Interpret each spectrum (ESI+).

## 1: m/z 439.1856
strong (>30%): 150.091 [C9H12NO+] 302.101 [C16H16NO5+]
medium (5-30%): 131.070 [C6H11O3+] 133.101 [C10H13+] 230.081 [C13H12NO3+] 242.081 [C14H12NO3+] 284.091 [C16H14NO4+] 379.159 397.174 [C22H25N2O5+] 403.173 421.234
weak (<5%): 95.085 [C7H11+] 393.202 395.183
Annotation: Ion formula probably C24H27N2O6+. Estimated probability 0.75. Elutes at 402 s.

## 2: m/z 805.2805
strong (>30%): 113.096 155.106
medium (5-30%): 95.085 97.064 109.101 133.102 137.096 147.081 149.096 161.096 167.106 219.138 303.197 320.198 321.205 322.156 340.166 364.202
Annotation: By mass alone: 167.106 C10H15O2+, 155.106 C9H15O2+, 149.096 C10H13O+, 137.096 C9H13O+, 113.096 C7H13O+, 109.101 C8H13+, 97.064 C6H9O+, 95.085 C7H11+. No formula scored well. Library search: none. Elutes at 452 s.

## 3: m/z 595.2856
strong (>30%): 265.007 [C6H11NaO8P+] 283.018 [C6H13NaO9P+] 313.273 [C19H37O3+] 415.220 [C19H37NaO6P+]
medium (5-30%): 176.991 [C3H7NaO5P+] 184.073 203.052 [C6H12NaO6+] 353.265 [C19H38NaO4+] 357.054 [C9H19NaO11P+] 433.231 [C19H39NaO7P+] 595.278 [C25H49NaO12P+ (precursor)]
weak (<5%): 577.273 [C25H47NaO11P+]
Annotation: Probably LPI 16:0, C25H49O12P, as [M+Na]+. Estimated probability 0.83. Elutes at 571 s.

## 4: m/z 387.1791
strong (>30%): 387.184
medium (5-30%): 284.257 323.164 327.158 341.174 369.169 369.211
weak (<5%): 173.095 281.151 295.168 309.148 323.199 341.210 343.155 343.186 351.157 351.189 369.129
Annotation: Mass differences fit 2 H2O to 351.157. No formula scored well. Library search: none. Elutes at 372 s.

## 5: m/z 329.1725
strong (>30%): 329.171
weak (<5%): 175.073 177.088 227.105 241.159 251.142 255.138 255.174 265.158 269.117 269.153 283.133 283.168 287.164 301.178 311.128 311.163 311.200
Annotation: No formula scored well. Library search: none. Elutes at 435 s.

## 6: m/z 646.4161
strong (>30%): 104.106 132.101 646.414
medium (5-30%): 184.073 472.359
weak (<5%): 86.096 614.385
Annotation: By mass alone: 132.101 C6H14NO2+, 104.106 C5H14NO+, 86.096 C5H12N+. Commonly read as 104.106 (choline), though other structures fit. No formula scored well. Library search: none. Elutes at 552 s.

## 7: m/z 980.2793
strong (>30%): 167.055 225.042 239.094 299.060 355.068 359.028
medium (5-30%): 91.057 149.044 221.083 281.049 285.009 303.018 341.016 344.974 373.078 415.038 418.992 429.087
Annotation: Likely siloxane background ion. Estimated probability 0.95. Elutes at 716 s.

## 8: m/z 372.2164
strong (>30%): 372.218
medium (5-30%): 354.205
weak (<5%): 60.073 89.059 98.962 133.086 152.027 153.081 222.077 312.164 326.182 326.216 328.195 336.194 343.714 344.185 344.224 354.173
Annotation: Mass differences fit H2O to 354.205, 2 H2O to 336.194. Ranked ion formulas (unconfirmed): C22H30NO4+ (score 0.94, explains 42%). If right, neutral C22H29NO4, [M+H]+. If C22H30NO4+: assigned ions: 354.205 C22H28NO3+, 344.185 C20H26NO4+, 336.194 C22H26NO2+. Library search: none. Elutes at 439 s.

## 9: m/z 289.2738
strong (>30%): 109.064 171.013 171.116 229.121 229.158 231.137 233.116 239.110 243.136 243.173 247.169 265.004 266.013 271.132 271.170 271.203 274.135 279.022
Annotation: Ion formula probably C17H37O3+. The call may need more than this one scan. Elutes at 614 s.

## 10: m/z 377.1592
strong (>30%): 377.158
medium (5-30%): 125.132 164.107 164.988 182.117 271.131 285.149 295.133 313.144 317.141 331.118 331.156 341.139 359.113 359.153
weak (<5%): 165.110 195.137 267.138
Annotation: The ion is C20H25O7+. A better scan would help confirm this. Elutes at 268 s.

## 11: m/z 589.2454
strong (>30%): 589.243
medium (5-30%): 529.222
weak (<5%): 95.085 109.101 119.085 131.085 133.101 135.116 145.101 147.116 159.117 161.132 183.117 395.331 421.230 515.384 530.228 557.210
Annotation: Mass differences fit C2H4O2 to 529.222. By mass alone: 161.132 C12H17+, 147.116 C11H15+, 145.101 C11H13+, 135.116 C10H15+, 133.101 C10H13+, 131.085 C10H11+, 119.085 C9H11+, 109.101 C8H13+, 95.085 C7H11+. No formula scored well. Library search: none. Elutes at 642 s.

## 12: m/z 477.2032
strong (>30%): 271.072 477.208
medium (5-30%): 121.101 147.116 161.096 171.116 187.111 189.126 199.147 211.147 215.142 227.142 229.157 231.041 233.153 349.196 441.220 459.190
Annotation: Mass differences fit H2O to 459.190. Ranked ion formulas (unconfirmed): C25H34O7P+ (score 0.82, explains 88%). If right, neutral C25H33O7P, [M+H]+. If C25H34O7P+: fragment formulas: 459.190 C25H32O6P+, 271.072 C12H16O5P+, 233.153 C15H21O2+, 231.041 C9H12O5P+, 229.157 C16H21O+, 227.142 C16H19O+, 215.142 C15H19O+, 211.147 C16H19+, 199.147 C15H19+, 189.126 C13H17O+, 187.111 C13H15O+, 171.116 C13H15+, 161.096 C11H13O+, 147.116 C11H15+, 121.101 C9H13+. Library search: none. Elutes at 469 s.

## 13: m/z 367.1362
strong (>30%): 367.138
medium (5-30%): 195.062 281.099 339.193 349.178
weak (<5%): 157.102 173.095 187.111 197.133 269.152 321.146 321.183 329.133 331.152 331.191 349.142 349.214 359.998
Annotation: No formula scored well. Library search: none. Elutes at 427 s.

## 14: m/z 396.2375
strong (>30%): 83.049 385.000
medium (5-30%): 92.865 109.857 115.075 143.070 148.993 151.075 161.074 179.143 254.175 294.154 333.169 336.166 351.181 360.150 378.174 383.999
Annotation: By mass alone: 115.075 C6H11O2+, 83.049 C5H7O+. No formula scored well. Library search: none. Elutes at 435 s.

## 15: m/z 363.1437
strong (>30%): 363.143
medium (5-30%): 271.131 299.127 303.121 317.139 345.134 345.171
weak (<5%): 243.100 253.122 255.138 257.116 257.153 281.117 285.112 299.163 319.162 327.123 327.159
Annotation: C19H23O7+; most likely C19H22O7 as [M+H]+. No structure assigned. Elutes at 269 s.

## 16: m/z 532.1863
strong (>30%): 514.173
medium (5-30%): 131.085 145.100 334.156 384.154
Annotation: Mass differences fit H2O to 514.173. Ranked ion formulas (unconfirmed): C32H26N3O5+ (score 0.65, explains 76%). If C32H26N3O5+: assigned ions: 514.173 C32H24N3O4+, 145.100 C11H13+, 131.085 C10H11+. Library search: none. Elutes at 374 s.

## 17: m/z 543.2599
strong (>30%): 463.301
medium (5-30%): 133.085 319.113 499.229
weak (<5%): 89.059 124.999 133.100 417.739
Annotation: Mass differences fit SO3 to 463.301. By mass alone: 133.085 C6H13O3+. No formula scored well. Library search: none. Elutes at 613 s.

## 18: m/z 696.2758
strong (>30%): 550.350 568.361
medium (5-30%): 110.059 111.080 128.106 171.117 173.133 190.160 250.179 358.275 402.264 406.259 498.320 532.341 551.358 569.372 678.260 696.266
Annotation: By mass alone: 128.106 C7H14NO+, 111.080 C7H11O+, 110.059 C6H8NO+. No formula scored well. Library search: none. Elutes at 419 s.

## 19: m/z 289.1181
strong (>30%): 289.118 [C15H17N2O4+ (precursor)]
medium (5-30%): 271.107 [C15H15N2O3+] 271.145
weak (<5%): 197.096 [C14H13O+] 201.090 [C13H13O2+] 215.104 229.085 [C14H13O3+] 243.065 [C14H11O4+] 243.102 243.111 [C14H15N2O2+] 243.138 244.096 [C14H14NO3+] 245.129 247.108 257.055 261.122 [C14H17N2O3+] 271.070 272.091 [C15H14NO4+]
Annotation: C15H17N2O4+; most likely C15H16N2O4 as [M+H]+. No structure assigned. Estimated probability 0.79. Elutes at 170 s.

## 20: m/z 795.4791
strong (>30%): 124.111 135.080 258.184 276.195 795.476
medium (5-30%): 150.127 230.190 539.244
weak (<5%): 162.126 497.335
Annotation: By mass alone: 150.127 C10H16N+, 135.080 C9H11O+, 124.111 C8H14N+. No formula scored well. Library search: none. Elutes at 405 s.

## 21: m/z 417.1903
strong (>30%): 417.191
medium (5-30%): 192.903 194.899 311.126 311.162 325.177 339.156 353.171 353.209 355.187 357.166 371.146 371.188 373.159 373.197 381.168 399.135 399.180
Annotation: The ion is C23H29O7+. Elutes at 341 s.

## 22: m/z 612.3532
strong (>30%): 234.148 [C14H20NO2+] 236.164 [C14H22NO2+] 594.341 [C35H48NO7+] 612.350 [C35H50NO8+ (precursor)]
medium (5-30%): 104.107 [C5H14NO+] 124.111 [C8H14N+] 126.128 [C8H16N+] 145.101 [C11H13+] 149.096 [C10H13O+] 154.122 [C9H16NO+] 166.123 [C10H16NO+] 169.102 178.122 [C11H16NO+] 206.153 [C13H20NO+] 218.154 [C14H20NO+] 220.169 [C14H22NO+] 230.154 [C15H20NO+] 398.214 [C20H32NO7+]
Annotation: Ion formula probably C35H50NO8+. Estimated probability 0.61. Elutes at 370 s.
Structure candidates for C35H49NO8 [M+H]+, most likely first: CC=C(C)C1OC2(CC(=NOC)C1C)CC1CC(CC=C(C)CC(C)C=CC=C3COC4C(O)C(C)=CC(C(=O)O1)C34O)O2, p=14%; none of these, p=86%

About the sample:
Source given for the study: environmental samples
MS platform: LTQ Orbitrap Elite
Preparation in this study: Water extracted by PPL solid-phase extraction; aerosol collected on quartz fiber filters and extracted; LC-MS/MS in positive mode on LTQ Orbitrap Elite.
Sample: extract: PPL solid-phase extraction; latitude and longitude as deposited: 32.63 N, 117.14 W; method: LC-MS/MS positive mode, LTQ Orbitrap Elite; material: seawater or river water; setting: surf zone
Dataset: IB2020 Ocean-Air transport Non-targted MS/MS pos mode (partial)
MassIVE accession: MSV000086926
